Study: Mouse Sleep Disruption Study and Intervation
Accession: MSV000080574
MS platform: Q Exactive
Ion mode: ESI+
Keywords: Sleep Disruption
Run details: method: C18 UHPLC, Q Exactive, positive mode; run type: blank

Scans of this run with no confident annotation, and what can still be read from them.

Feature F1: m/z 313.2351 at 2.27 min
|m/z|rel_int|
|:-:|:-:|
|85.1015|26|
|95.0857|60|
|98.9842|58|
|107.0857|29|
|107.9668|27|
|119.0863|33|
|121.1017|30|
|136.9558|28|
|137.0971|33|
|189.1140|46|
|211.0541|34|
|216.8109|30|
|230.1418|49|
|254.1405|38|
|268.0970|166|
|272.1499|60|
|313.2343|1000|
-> Composition C16H34NaO4+; not identified further. This ion alone may not settle the call.

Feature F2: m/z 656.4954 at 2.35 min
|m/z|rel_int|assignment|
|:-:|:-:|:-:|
|81.0698|74|C6H9+|
|89.0600|89|C4H9O2+|
|90.9769|92||
|99.0806|418|C6H11O+|
|101.0962|60|C6H13O+|
|115.0754|354|C6H11O2+|
|157.1226|1000|C9H17O2+|
|215.1641|69|C12H23O3+|
|371.1615|80||
-> Likely formula C33H66O11 ([M+NH4]+, ion C33H70NO11+). Likely class: Organooxygen compounds. Confidence 0.85.
Chance of each structure for C33H66O11 [M+NH4]+: 0.15 C=CCOCC(C)OCC(C)OCC(C)OCC(C)OCC(C)OCC(C)OCC(C)OCC(C)OCC(C)OCC(C)O (in silico) | 0.05 C=CCOC(C)COC(C)COC(C)COC(C)COC(C)COC(C)COC(C)COC(C)COC(C)COC(C)CO (in silico) | 0.80 other

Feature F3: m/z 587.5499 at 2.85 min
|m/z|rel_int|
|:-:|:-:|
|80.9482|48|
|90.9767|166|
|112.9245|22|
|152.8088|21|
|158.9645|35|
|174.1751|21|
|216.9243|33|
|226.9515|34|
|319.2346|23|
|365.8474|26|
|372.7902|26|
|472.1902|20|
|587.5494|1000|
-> Composition C36H72N2NaO2+; not identified further. This ion alone may not settle the call.

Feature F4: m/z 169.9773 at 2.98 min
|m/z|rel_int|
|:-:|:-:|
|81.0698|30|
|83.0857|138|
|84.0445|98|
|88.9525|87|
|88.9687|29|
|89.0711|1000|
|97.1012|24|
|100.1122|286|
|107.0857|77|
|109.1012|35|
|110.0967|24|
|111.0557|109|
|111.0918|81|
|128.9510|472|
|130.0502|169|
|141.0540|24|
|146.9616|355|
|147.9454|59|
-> Reads as inorganic or metal-containing ion. This scan alone may not settle the call. Confidence 0.78.

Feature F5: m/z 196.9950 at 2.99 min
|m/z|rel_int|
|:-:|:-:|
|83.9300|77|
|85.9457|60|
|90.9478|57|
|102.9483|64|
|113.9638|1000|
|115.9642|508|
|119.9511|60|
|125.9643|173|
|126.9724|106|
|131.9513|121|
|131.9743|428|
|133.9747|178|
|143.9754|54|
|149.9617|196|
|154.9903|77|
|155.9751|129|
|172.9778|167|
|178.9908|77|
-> Reads as inorganic or metal-containing ion. Confidence 0.80.

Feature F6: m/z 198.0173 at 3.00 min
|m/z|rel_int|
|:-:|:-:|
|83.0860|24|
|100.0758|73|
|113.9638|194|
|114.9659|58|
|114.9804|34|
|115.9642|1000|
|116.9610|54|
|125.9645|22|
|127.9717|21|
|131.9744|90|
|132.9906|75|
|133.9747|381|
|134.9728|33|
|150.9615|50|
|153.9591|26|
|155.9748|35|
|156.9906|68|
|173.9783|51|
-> Reads as inorganic or metal-containing ion. Confidence 0.80.

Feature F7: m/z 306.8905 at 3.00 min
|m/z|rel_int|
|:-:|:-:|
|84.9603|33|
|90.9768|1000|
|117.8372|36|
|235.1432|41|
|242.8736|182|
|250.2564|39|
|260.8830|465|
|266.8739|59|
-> Reads as inorganic or metal-containing ion. Confidence 0.80.

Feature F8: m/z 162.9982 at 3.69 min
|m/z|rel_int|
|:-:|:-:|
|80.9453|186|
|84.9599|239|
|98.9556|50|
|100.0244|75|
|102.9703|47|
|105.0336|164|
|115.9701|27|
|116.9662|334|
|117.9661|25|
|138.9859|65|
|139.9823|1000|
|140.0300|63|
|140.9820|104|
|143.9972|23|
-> Reads as inorganic or metal-containing ion. Confidence 0.80.
